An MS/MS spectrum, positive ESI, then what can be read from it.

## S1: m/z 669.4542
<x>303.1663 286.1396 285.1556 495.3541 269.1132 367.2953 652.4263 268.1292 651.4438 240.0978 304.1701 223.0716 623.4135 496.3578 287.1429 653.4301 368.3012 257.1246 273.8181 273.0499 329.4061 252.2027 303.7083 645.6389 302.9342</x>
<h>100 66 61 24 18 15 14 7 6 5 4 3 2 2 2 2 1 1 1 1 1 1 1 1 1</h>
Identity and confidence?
Formula: undetermined. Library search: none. It comes off at 21.7 min.

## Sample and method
Study organism: Bacteria
MS platform: LTQ Orbitrap
Study design: Spore-forming bacteria isolated from marine sediments were fermented and their ethyl acetate extracts profiled by LC-HRMS/MS. Molecular networking was used to compare secondary metabolite production between isolation locations and strains, with medium blanks as controls.
Material: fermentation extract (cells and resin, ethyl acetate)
Method: LTQ Orbitrap positive mode
Strain: isolate KP077
Medium: ISP-2 broth with sea salt
Project: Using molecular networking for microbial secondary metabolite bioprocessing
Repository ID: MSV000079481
